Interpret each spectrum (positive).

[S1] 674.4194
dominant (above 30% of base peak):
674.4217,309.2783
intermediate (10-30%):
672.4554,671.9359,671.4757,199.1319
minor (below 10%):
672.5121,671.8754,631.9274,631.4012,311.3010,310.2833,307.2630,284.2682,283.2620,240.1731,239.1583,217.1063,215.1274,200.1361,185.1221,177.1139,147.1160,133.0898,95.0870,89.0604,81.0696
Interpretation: Low-mass fragments fit 147.1160 C11H15+, 81.0696 C6H9+. Eluted at 7.7 min.

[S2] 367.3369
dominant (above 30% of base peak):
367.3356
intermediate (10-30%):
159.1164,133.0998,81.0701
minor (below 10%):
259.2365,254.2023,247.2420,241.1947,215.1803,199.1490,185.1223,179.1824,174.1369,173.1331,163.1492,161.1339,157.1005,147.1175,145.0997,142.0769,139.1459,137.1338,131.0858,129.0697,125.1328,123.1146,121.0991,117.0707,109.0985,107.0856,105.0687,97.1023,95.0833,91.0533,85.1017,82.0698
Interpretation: Ion formula probably C27H43+. Class: Steroids and steroid derivatives. Eluted at 7.7 min.
Structure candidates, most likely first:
cholest-5-ene-3beta,24-diol, CC(C)C(O)CCC(C)C1CCC2C3CC=C4CC(O)CCC4(C)C3CCC12C as [M+H-2H2O]+: 0.10
CC(C)=CCCC(C)C1CCC2C3CC=C4C=CCCC4(C)C3CCC12C as [M+H]+: 0.06
20S-Hydroxycholesterol, CC(C)CCCC(C)(O)C1CCC2C3CC=C4CC(O)CCC4(C)C3CCC21C as [M+H-2H2O]+: 0.05
CC(C)CCCC(C)C1CCC2C3C=CC4=CC=CCC4(C)C3CCC12C as [M+H]+: 0.03
not listed: 0.76
Peak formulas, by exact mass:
367.3356 C27H43+ (precursor)
254.2023 C19H26+•
247.2420 C18H31+
241.1947 C18H25+
173.1331 C13H17+
159.1164 C12H15+
157.1005 C12H13+
147.1175 C11H15+
142.0769 C11H10+•
131.0858 C10H11+
129.0697 C10H9+
125.1328 C9H17+
117.0707 C9H9+
107.0856 C8H11+
91.0533 C7H7+
85.1017 C6H13+
81.0701 C6H9+

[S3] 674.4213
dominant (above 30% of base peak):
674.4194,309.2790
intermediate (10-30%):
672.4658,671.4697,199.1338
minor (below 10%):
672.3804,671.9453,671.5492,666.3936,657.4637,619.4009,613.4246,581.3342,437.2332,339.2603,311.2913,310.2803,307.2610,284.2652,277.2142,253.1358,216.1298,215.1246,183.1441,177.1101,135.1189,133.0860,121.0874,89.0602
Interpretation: Low-mass fragments fit 133.0860 C6H13O3+, 89.0602 C4H9O2+. Eluted at 7.7 min.

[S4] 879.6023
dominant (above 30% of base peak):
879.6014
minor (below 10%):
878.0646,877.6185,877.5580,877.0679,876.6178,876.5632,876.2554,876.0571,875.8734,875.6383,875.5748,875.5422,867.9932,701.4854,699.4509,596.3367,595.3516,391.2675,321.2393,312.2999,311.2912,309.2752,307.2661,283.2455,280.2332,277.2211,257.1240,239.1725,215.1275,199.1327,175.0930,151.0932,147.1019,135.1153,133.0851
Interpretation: Ion formula probably C44H88NaO15+. This ion alone may not settle the call. Eluted at 7.8 min.

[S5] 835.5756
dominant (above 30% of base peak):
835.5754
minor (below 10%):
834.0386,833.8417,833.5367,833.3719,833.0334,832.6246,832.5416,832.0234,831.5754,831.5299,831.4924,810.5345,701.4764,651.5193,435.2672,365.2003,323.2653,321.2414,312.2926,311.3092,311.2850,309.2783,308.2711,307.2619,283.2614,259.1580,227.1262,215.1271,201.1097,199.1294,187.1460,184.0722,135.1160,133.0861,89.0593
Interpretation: Ion formula probably C42H84NaO14+. This ion alone may not settle the call. Eluted at 7.8 min.

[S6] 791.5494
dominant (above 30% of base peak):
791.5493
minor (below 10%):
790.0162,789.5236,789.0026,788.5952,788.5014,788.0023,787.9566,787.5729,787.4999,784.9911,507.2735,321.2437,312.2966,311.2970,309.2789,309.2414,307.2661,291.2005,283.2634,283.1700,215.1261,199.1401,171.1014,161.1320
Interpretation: Ion formula probably C40H80NaO13+. This ion alone may not settle the call. Eluted at 7.8 min.

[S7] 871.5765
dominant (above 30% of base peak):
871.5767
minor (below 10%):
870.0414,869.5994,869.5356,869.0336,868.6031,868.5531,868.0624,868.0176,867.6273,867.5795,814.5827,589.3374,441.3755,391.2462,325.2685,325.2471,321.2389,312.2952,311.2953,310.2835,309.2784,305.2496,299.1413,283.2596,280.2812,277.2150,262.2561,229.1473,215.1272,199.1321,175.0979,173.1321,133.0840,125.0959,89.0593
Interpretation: Low-mass fragments fit 173.1321 C13H17+, 125.0959 C8H13O+, 89.0593 C4H9O2+. Possible markers: 89.0593 (polyethylene glycol unit). Eluted at 7.9 min.

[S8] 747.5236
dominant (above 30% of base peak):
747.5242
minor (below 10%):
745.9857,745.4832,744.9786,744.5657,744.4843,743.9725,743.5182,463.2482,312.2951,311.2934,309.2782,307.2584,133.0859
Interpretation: Ion formula probably C38H76NaO12+. This scan alone may not settle the call. Eluted at 7.9 min.

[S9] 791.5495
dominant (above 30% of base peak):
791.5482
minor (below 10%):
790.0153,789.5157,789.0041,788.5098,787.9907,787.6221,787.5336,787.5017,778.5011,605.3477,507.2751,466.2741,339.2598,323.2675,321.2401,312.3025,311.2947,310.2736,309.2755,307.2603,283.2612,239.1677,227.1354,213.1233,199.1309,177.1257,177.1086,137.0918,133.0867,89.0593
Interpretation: Ion formula C40H80NaO13+; adduct and structure open. This ion alone may not settle the call. Eluted at 7.9 min.

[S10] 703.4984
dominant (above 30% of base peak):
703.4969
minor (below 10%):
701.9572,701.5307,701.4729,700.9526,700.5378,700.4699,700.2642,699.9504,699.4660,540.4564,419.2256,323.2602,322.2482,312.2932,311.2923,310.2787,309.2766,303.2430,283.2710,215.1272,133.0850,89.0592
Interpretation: Ion formula probably C36H72NaO11+. This scan alone may not settle the call. Eluted at 7.9 min.

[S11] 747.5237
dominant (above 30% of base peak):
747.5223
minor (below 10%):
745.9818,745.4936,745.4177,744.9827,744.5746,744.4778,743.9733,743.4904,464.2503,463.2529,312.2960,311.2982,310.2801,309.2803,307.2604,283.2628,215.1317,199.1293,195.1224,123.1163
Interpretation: Ion formula probably C38H76NaO12+. This scan alone may not settle the call. Eluted at 7.9 min.

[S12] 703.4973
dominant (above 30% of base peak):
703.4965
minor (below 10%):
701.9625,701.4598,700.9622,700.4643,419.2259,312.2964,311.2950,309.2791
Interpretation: Ion formula probably C36H72NaO11+. Eluted at 7.9 min.

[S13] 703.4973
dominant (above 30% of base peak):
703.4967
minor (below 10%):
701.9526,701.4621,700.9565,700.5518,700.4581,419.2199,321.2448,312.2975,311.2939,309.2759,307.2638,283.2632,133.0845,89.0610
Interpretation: Ion formula probably C36H72NaO11+. This scan alone may not settle the call. Eluted at 7.9 min.

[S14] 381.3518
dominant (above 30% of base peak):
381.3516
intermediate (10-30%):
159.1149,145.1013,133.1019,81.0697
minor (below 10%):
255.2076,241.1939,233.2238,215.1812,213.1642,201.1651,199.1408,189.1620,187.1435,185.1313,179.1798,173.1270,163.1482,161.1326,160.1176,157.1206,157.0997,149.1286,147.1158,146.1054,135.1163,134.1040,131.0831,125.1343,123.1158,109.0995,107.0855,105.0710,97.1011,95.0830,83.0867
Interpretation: Ion formula probably C28H45+. Eluted at 8.0 min.

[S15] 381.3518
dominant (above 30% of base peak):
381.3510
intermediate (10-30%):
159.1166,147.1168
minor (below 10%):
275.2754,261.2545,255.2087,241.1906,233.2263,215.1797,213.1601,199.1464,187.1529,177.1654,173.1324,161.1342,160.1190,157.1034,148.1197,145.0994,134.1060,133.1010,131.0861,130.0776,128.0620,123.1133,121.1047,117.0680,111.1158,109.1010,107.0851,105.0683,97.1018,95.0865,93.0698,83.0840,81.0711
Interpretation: Ion formula probably C28H45+. Eluted at 8.0 min.
Peak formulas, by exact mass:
381.3510 C28H45+ (precursor)
233.2263 C17H29+
215.1797 C16H23+
173.1324 C13H17+
159.1166 C12H15+
147.1168 C11H15+
133.1010 C10H13+
131.0861 C10H11+
130.0776 C10H10+•
128.0620 C10H8+•
111.1158 C8H15+
109.1010 C8H13+
107.0851 C8H11+
97.1018 C7H13+
93.0698 C7H9+

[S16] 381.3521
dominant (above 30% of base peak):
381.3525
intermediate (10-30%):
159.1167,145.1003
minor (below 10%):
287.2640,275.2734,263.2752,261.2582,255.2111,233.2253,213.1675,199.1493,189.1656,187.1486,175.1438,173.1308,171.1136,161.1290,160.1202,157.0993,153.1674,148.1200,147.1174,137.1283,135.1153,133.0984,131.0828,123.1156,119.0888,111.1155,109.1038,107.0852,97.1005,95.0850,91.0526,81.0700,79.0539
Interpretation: Ion formula C28H45+; adduct and structure open. This scan alone may not settle the call. Eluted at 8.0 min.
Peak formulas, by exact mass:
381.3525 C28H45+ (precursor)
275.2734 C20H35+
261.2582 C19H33+
255.2111 C19H27+
233.2253 C17H29+
187.1486 C14H19+
159.1167 C12H15+
147.1174 C11H15+
145.1003 C11H13+
107.0852 C8H11+
97.1005 C7H13+
95.0850 C7H11+
81.0700 C6H9+
79.0539 C6H7+
